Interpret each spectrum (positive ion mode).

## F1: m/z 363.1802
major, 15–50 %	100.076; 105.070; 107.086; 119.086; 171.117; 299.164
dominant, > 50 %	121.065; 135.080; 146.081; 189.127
Low-mass fragments fit 171.117 C13H15+, 146.081 C6H12NO3+, 135.080 C9H11O+, 121.065 C8H9O+, 119.086 C9H11+, 107.086 C8H11+, 105.070 C8H9+, 100.076 C5H10NO+. No confident formula. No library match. Observed at 203 s.

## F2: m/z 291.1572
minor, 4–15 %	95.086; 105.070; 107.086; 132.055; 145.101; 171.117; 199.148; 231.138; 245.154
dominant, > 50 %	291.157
Low-mass fragments fit 107.086 C8H11+, 105.070 C8H9+, 95.086 C7H11+. No confident formula. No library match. Observed at 203 s.

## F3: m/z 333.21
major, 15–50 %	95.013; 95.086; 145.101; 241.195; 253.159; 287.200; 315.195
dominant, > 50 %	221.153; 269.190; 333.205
Low-mass fragments fit 95.086 C7H11+, 95.013 C5H3O2+. No confident formula. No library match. Observed at 203 s.

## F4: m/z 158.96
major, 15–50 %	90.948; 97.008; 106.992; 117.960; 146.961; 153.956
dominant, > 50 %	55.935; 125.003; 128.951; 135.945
Likely inorganic or metal-containing ion. Estimated probability 0.80. Observed at 204 s.

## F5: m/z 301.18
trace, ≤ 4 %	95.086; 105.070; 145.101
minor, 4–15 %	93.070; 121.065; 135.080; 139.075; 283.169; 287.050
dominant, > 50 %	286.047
Low-mass fragments fit 135.080 C9H11O+, 121.065 C8H9O+, 93.070 C7H9+. No confident formula. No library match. Observed at 204 s.

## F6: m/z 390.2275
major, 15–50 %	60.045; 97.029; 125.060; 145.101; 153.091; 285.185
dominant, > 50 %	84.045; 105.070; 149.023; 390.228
Low-mass fragments fit 125.060 C7H9O2+, 105.070 C8H9+, 97.029 C5H5O2+, 84.045 C4H6NO+. Often a marker: 84.045 (glutamate or glutamine fragment); isomers are possible. No confident formula. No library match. Observed at 205 s.

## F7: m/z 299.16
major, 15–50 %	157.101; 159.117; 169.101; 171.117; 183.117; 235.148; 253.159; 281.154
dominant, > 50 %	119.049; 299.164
Low-mass fragments fit 171.117 C13H15+, 157.101 C12H13+. No confident formula. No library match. Observed at 206 s.

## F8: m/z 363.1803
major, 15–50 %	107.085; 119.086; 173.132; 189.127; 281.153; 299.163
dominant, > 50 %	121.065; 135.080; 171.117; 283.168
Low-mass fragments fit 173.132 C13H17+, 171.117 C13H15+, 135.080 C9H11O+, 121.065 C8H9O+, 119.086 C9H11+, 107.085 C8H11+. No confident formula. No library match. Observed at 206 s.

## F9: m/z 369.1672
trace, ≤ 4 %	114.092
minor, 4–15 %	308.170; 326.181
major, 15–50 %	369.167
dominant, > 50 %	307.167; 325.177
No confident formula. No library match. Observed at 207 s.

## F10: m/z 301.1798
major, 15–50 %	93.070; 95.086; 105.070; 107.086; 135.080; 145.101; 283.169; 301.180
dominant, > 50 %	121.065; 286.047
Low-mass fragments fit 135.080 C9H11O+, 121.065 C8H9O+, 107.086 C8H11+, 105.070 C8H9+, 95.086 C7H11+, 93.070 C7H9+. No confident formula. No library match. Observed at 208 s.

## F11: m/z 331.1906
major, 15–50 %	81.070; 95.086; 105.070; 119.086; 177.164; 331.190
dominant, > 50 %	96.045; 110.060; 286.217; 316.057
Low-mass fragments fit 119.086 C9H11+, 110.060 C6H8NO+, 105.070 C8H9+, 96.045 C5H6NO+, 95.086 C7H11+, 81.070 C6H9+. No confident formula. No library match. Observed at 209 s.

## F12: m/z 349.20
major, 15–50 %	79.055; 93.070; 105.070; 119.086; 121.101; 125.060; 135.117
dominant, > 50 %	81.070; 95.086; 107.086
Low-mass fragments fit 125.060 C7H9O2+, 119.086 C9H11+, 107.086 C8H11+, 105.070 C8H9+, 95.086 C7H11+, 93.070 C7H9+, 81.070 C6H9+, 79.055 C6H7+. No confident formula. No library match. Observed at 209 s.

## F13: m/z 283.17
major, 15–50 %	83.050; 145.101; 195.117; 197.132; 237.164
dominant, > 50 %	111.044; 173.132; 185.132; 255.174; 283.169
Low-mass fragments fit 173.132 C13H17+, 111.044 C6H7O2+, 83.050 C5H7O+. No confident formula. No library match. Observed at 210 s.

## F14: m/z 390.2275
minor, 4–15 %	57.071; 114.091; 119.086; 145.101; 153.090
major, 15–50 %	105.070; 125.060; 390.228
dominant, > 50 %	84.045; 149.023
Low-mass fragments fit 125.060 C7H9O2+, 119.086 C9H11+, 114.091 C6H12NO+, 105.070 C8H9+, 84.045 C4H6NO+. Often a marker: 84.045 (glutamate or glutamine fragment); isomers are possible. No confident formula. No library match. Observed at 211 s.

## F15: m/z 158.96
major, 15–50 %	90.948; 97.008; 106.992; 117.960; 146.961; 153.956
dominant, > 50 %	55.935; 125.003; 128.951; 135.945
Likely inorganic or metal-containing ion. Estimated probability 0.80. Observed at 212 s.

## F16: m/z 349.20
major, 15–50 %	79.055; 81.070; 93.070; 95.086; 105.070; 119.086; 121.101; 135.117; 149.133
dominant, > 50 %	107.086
Low-mass fragments fit 149.133 C11H17+, 119.086 C9H11+, 107.086 C8H11+, 105.070 C8H9+, 95.086 C7H11+, 93.070 C7H9+, 81.070 C6H9+, 79.055 C6H7+. No confident formula. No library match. Observed at 213 s.

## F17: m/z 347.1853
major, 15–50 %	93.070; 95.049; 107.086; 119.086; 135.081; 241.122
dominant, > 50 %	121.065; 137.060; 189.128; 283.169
Low-mass fragments fit 137.060 C8H9O2+, 135.081 C9H11O+, 121.065 C8H9O+, 119.086 C9H11+, 107.086 C8H11+, 95.049 C6H7O+, 93.070 C7H9+. No confident formula. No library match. Observed at 214 s.

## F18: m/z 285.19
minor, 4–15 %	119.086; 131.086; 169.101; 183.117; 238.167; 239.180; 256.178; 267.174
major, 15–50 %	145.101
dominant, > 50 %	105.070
No confident formula. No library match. Observed at 216 s.

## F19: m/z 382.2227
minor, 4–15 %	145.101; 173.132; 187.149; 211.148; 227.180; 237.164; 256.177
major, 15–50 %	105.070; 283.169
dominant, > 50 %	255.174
Low-mass fragments fit 173.132 C13H17+, 105.070 C8H9+. No confident formula. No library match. Observed at 216 s.

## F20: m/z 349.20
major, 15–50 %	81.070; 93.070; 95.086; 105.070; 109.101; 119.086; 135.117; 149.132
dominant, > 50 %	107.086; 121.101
Low-mass fragments fit 149.132 C11H17+, 119.086 C9H11+, 109.101 C8H13+, 107.086 C8H11+, 105.070 C8H9+, 95.086 C7H11+, 93.070 C7H9+, 81.070 C6H9+. No confident formula. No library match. Observed at 216 s.

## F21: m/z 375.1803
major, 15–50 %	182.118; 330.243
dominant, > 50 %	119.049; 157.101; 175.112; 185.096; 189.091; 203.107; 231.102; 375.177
Low-mass fragments fit 157.101 C12H13+. No confident formula. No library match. Observed at 216 s.

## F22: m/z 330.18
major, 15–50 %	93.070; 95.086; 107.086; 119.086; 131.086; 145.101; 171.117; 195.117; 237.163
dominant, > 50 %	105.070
Low-mass fragments fit 171.117 C13H15+, 119.086 C9H11+, 107.086 C8H11+, 105.070 C8H9+, 95.086 C7H11+, 93.070 C7H9+. No confident formula. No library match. Observed at 217 s.

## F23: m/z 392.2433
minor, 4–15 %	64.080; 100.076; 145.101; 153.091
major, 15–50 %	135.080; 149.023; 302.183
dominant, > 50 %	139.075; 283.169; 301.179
Low-mass fragments fit 149.023 C8H5O3+, 135.080 C9H11O+, 100.076 C5H10NO+. Often a marker: 149.023 (phthalate); isomers are possible. No confident formula. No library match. Observed at 219 s.

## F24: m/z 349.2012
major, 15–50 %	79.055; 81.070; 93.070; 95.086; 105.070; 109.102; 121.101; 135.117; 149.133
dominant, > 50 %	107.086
Low-mass fragments fit 149.133 C11H17+, 109.102 C8H13+, 107.086 C8H11+, 105.070 C8H9+, 95.086 C7H11+, 93.070 C7H9+, 81.070 C6H9+, 79.055 C6H7+. No confident formula. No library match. Observed at 219 s.

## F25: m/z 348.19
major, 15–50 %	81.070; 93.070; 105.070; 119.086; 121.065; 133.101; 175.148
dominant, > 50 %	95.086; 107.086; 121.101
Low-mass fragments fit 121.065 C8H9O+, 119.086 C9H11+, 107.086 C8H11+, 105.070 C8H9+, 95.086 C7H11+, 93.070 C7H9+, 81.070 C6H9+. No confident formula. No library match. Observed at 219 s.

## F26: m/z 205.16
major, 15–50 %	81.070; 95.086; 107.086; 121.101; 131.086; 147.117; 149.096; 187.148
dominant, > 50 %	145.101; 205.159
Low-mass fragments fit 149.096 C10H13O+, 107.086 C8H11+, 95.086 C7H11+, 81.070 C6H9+. No confident formula. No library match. Observed at 220 s.

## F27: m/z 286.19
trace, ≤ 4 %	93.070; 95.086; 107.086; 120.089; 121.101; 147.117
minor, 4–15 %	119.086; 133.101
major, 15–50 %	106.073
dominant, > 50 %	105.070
Low-mass fragments fit 119.086 C9H11+, 105.070 C8H9+. No confident formula. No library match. Observed at 221 s.

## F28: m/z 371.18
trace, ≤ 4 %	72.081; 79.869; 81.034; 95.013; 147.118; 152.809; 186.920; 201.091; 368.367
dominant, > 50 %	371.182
Low-mass fragments fit 95.013 C5H3O2+, 72.081 C4H10N+. No confident formula. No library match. Observed at 222 s.

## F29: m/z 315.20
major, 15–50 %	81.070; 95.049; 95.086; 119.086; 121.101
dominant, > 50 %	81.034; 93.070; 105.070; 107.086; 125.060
Low-mass fragments fit 125.060 C7H9O2+, 107.086 C8H11+, 105.070 C8H9+, 95.086 C7H11+, 95.049 C6H7O+, 93.070 C7H9+, 81.070 C6H9+, 81.034 C5H5O+. No confident formula. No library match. Observed at 222 s.

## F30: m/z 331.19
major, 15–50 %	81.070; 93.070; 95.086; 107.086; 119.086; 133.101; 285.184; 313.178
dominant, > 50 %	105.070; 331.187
Low-mass fragments fit 119.086 C9H11+, 107.086 C8H11+, 105.070 C8H9+, 95.086 C7H11+, 93.070 C7H9+, 81.070 C6H9+. No confident formula. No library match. Observed at 222 s.

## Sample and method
Sample origin: Euphorbiaceae
Mass spectrometer: Q-Exactive Plus
Preparation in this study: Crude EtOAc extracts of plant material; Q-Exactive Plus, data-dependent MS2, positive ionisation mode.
Material: plant crude extract
Setting: New Caledonia
Extract: ethyl acetate
Method: Q-Exactive Plus, ddMS2, positive mode
Data set: New Caledonian Euphorbiaceae part1
